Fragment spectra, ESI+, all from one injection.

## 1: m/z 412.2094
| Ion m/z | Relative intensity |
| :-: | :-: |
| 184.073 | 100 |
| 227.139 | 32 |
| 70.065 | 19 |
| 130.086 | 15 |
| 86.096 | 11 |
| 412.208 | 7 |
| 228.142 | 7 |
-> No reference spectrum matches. Formula: undetermined. Low-mass fragments fit 86.096 C5H12N+, 70.065 C4H8N+. Often a marker: 70.065 (proline immonium); isomers are possible. It comes off at 1.9 min.

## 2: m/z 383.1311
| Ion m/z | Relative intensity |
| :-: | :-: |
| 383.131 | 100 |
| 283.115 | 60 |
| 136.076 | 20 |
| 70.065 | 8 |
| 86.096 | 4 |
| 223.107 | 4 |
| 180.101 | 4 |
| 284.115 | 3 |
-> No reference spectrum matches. Formula: undetermined. Low-mass fragments fit 86.096 C5H12N+, 70.065 C4H8N+. It comes off at 1.9 min.

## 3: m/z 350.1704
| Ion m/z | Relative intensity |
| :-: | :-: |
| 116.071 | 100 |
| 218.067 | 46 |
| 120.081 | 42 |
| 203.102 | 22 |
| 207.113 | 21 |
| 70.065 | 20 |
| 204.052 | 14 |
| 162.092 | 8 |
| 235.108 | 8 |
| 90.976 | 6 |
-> Tentatively Ser-Phe-Pro, NC(CO)C(=O)NC(Cc1ccccc1)C(=O)N1CCCC1C(=O)O or a related isomer (C17H23N3O5, [M+H]+). It comes off at 1.5 min.
Peak assignments: 235.108 = C12H15N2O3+; 218.067 = C11H10N2O3+•; 207.113 = C11H15N2O2+; 203.102 = C8H15N2O4+; 162.092 = C10H12NO+; 120.081 = C8H10N+; 116.071 = C5H10NO2+; 70.065 = C4H8N+
Chance of each structure for C17H23N3O5 [M+H]+: Ser-Phe-Pro, NC(CO)C(=O)NC(Cc1ccccc1)C(=O)N1CCCC1C(=O)O (69%); none of these (31%)

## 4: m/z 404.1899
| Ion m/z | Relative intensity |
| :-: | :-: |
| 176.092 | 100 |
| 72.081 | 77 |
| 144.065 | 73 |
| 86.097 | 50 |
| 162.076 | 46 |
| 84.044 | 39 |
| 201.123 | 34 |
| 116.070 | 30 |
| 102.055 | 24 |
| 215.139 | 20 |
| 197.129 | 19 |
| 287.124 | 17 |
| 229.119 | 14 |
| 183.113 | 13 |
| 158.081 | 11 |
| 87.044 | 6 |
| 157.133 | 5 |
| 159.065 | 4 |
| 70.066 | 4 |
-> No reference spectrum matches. Formula: undetermined. Low-mass fragments fit 158.081 C7H12NO3+, 144.065 C6H10NO3+, 116.070 C5H10NO2+, 102.055 C4H8NO2+, 87.044 C4H7O2+, 86.097 C5H12N+, 84.044 C4H6NO+, 72.081 C4H10N+. Often a marker: 86.097 (leucine or isoleucine immonium), 84.044 (glutamate or glutamine fragment); isomers are possible. It comes off at 1.6 min.

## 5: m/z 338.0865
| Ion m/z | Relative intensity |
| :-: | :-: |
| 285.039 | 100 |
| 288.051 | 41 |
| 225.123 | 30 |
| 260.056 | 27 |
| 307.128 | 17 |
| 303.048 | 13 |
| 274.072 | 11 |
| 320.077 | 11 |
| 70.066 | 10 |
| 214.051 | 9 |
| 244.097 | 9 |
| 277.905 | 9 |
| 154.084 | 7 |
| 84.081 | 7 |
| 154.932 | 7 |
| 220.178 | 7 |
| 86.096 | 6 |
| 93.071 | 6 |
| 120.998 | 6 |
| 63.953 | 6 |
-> Best ion formula, uncertain: C15H16NO8+. It comes off at 2.0 min.
Peak assignments: 320.077 = C15H14NO7+ loss of H2O; 303.048 = C15H11O7+ loss of H2O + NH3; 288.051 = C14H10NO6+ loss of CH6O2; 285.039 = C15H9O6+ loss of 2 H2O + NH3; 274.072 = C14H12NO5+ loss of CH2O2 + H2O; 260.056 = C13H10NO5+ loss of C2H6O3; 214.051 = C12H8NO3+; 93.071 = C7H9+; 84.081 = C5H10N+; 70.066 = C4H8N+

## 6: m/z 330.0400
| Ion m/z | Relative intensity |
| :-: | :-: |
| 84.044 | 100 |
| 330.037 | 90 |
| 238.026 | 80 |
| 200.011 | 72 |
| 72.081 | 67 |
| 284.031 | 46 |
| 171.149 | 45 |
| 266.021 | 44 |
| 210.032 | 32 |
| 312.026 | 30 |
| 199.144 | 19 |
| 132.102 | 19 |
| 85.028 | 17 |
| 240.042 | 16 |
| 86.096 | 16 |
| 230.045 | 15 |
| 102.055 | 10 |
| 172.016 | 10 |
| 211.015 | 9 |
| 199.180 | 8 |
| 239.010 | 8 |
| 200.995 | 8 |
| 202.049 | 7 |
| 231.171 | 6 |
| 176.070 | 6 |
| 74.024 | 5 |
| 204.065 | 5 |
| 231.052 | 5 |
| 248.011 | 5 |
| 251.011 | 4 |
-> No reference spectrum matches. Ranked ion formulas (unconfirmed): C13H14Cl2N3O3+, score 0.52. If right, neutral C13H13Cl2N3O3, [M+H]+. Under C13H14Cl2N3O3+: assigned ions: 240.042 C11H11ClNO3+, 238.026 C11H9ClNO3+, 231.052 C9H12ClN2O3+, 211.015 C10H8ClO3+, 210.032 C10H9ClNO2+, 204.065 C11H10NO3+, 202.049 C11H8NO3+, 200.011 C8H7ClNO3+, 176.070 C10H10NO2+, 172.016 C7H7ClNO2+, 102.055 C4H8NO2+, 86.096 C5H12N+, 85.028 C4H5O2+, 84.044 C4H6NO+, 74.024 C2H4NO2+, 72.081 C4H10N+. It comes off at 2.1 min.

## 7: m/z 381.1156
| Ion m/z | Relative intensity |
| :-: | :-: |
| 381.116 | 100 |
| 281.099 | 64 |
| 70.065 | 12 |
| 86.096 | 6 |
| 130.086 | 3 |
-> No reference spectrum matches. Formula: undetermined. Low-mass fragments fit 86.096 C5H12N+, 70.065 C4H8N+. Often a marker: 70.065 (proline immonium); isomers are possible. It comes off at 1.6 min.

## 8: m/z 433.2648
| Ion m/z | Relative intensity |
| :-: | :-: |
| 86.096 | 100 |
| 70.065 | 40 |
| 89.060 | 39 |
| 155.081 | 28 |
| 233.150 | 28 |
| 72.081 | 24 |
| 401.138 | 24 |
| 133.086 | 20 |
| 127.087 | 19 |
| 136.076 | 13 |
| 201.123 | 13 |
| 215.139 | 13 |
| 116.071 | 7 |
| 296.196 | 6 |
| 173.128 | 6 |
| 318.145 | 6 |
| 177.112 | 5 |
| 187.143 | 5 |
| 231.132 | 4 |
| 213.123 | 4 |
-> C19H37N4O7+; most likely C19H36N4O7 as [M+H]+. No structure assigned. A better scan would help confirm this. It comes off at 1.5 min.
Peak assignments: 296.196 = C15H26N3O3+; 233.150 = C10H21N2O4+; 231.132 = C10H19N2O4+; 215.139 = C10H19N2O3+; 213.123 = C10H17N2O3+; 201.123 = C9H17N2O3+; 187.143 = C9H19N2O2+; 177.112 = C8H17O4+; 173.128 = C8H17N2O2+; 155.081 = C7H11N2O2+; 136.076 = C8H10NO+; 133.086 = C6H13O3+; 127.087 = C6H11N2O+; 116.071 = C5H10NO2+; 89.060 = C4H9O2+; 86.096 = C5H12N+; 72.081 = C4H10N+; 70.065 = C4H8N+
Chance of each structure for C19H36N4O7 [M+H]+: CC(C)CC(NC(=O)C(NC(=O)C(N)C(C)O)C(C)C)C(=O)NC(C(=O)O)C(C)O (in silico) (7%); CCC(C)C(NC(=O)C(NC(=O)C(N)C(C)O)C(C)C)C(=O)NC(C(=O)O)C(C)O (in silico) (3%); none of these (90%)

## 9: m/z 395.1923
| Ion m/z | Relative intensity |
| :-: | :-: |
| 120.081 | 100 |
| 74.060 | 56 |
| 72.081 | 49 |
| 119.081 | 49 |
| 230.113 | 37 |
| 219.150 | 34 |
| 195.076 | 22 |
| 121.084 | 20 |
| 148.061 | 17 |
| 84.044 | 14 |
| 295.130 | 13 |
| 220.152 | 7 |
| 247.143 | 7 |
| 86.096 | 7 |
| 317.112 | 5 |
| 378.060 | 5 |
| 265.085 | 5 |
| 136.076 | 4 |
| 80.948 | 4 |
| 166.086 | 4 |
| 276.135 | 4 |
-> Tentatively Gln-Thr-Phe, CC(O)C(NC(=O)C(N)CCC(N)=O)C(=O)NC(Cc1ccccc1)C(=O)O or a related isomer (C18H26N4O6, [M+H]+). A better scan would help confirm this. It comes off at 1.4 min.
Peak assignments: 317.112 = C16H17N2O5+ loss of C2H10N2O; 295.130 = C14H19N2O5+; 247.143 = C14H19N2O2+; 230.113 = C9H16N3O4+; 219.150 = C13H19N2O+; 195.076 = C9H11N2O3+; 166.086 = C9H12NO2+; 148.061 = C5H10NO4+; 136.076 = C8H10NO+; 120.081 = C8H10N+; 119.081 = C4H11N2O2+; 86.096 = C5H12N+; 84.044 = C4H6NO+; 74.060 = C3H8NO+; 72.081 = C4H10N+
Chance of each structure for C18H26N4O6 [M+H]+: Gln-Thr-Phe, CC(O)C(NC(=O)C(N)CCC(N)=O)C(=O)NC(Cc1ccccc1)C(=O)O (61%); none of these (39%)

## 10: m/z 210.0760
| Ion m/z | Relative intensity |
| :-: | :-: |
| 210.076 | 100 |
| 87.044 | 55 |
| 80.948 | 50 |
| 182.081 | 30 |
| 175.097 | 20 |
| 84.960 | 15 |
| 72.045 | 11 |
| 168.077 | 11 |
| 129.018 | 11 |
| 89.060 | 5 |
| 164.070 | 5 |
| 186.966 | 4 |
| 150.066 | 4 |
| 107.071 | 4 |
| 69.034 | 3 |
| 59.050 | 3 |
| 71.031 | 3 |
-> Best ion formula, uncertain: C10H12NO4+. It comes off at 1.2 min.
Peak assignments: 210.076 = precursor; 182.081 = C9H12NO3+ loss of CO; 168.077 = C9H12O3+•; 164.070 = C9H10NO2+ loss of CH2O2; 129.018 = C5H5O4+ loss of C5H7N; 89.060 = C4H9O2+; 87.044 = C4H7O2+; 72.045 = C3H6NO+; 69.034 = C4H5O+; 59.050 = C3H7O+
Chance of each structure for C10H11NO4 [M+H]+: (4-isocyano-5-oxooxolan-2-yl)methyl 2-methylprop-2-enoate, [C-]#[N+]C1CC(COC(=O)C(=C)C)OC1=O (10%); none of these (90%)

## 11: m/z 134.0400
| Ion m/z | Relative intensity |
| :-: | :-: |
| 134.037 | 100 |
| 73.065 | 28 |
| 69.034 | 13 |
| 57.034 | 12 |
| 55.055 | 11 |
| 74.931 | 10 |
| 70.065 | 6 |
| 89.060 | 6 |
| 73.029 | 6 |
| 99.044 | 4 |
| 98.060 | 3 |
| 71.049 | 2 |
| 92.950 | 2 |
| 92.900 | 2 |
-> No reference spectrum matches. Formula: undetermined. Low-mass fragments fit 89.060 C4H9O2+, 73.065 C4H9O+, 73.029 C3H5O2+, 71.049 C4H7O+, 57.034 C3H5O+, 55.055 C4H7+. Often a marker: 89.060 (polyethylene glycol unit); isomers are possible. It comes off at 0.8 min.

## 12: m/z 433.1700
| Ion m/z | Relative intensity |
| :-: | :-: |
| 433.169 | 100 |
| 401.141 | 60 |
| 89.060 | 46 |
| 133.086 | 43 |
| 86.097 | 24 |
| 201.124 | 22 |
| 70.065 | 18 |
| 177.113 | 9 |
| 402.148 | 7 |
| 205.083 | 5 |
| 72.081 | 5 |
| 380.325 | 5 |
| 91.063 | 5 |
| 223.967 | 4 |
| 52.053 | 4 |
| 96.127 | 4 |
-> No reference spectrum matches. Formula: undetermined. Low-mass fragments fit 89.060 C4H9O2+, 86.097 C5H12N+, 72.081 C4H10N+, 70.065 C4H8N+. Often a marker: 89.060 (polyethylene glycol unit), 86.097 (leucine or isoleucine immonium), 70.065 (proline immonium); isomers are possible. It comes off at 1.4 min.

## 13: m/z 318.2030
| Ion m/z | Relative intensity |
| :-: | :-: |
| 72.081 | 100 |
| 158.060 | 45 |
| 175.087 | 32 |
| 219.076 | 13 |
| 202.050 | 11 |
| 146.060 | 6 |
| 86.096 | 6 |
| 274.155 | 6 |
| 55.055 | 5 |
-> Best ion formula, uncertain: C14H28N3O5+. A better scan would help confirm this. It comes off at 1.9 min.
Peak assignments: 158.060 = C10H8NO+; 146.060 = C9H8NO+; 86.096 = C5H12N+; 72.081 = C4H10N+; 55.055 = C4H7+
Chance of each structure for C14H27N3O5 [M+H]+: Val-Ser-Ile, CCC(C)C(NC(=O)C(CO)NC(=O)C(N)C(C)C)C(=O)O (11%); none of these (89%)

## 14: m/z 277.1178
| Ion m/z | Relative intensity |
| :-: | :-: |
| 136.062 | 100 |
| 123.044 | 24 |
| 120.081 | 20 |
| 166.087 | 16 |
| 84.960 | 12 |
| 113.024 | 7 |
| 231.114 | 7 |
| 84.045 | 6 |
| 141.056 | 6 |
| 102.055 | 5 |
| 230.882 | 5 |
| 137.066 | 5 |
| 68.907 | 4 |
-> Best ion formula, uncertain: C14H17N2O4+. It comes off at 1.1 min.

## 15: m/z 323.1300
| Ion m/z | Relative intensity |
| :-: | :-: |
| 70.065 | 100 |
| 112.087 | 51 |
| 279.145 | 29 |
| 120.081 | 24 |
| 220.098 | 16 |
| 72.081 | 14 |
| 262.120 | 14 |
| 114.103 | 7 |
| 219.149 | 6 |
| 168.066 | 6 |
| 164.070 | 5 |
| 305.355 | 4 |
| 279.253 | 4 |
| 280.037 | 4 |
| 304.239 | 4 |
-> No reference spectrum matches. Formula: undetermined. Low-mass fragments fit 120.081 C8H10N+, 72.081 C4H10N+, 70.065 C4H8N+. Often a marker: 120.081 (phenylalanine immonium), 70.065 (proline immonium); isomers are possible. It comes off at 1.0 min.

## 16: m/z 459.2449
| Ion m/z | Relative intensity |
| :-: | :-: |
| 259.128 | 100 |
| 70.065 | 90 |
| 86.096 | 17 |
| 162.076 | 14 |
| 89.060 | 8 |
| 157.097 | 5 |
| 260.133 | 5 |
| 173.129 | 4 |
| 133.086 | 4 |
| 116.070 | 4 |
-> C20H35N4O8+; most likely C20H34N4O8 as [M+H]+. No structure assigned. Likely class: Polypeptides. A better scan would help confirm this. It comes off at 1.5 min.
Peak assignments: 259.128 = C11H19N2O5+; 173.129 = C8H17N2O2+; 162.076 = C6H12NO4+; 157.097 = C7H13N2O2+; 133.086 = C6H13O3+; 116.070 = C5H10NO2+; 89.060 = C4H9O2+; 86.096 = C5H12N+; 70.065 = C4H8N+
Chance of each structure for C20H34N4O8 [M+H]+: CCC(C)C(NC(=O)C(N)CCC(=O)O)C(=O)N1CCCC1C(=O)NC(C(=O)O)C(C)O (in silico) (13%); none of these (87%)

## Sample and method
Source given for the study: environmental samples
Instrument: Q Exactive
Preparation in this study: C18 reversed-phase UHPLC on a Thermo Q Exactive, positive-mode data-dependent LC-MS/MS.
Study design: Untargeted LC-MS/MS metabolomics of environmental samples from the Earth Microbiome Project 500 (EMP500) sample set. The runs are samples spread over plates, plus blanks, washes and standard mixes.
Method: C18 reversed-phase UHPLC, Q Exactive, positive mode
Project: EMP 500 Metabolomics
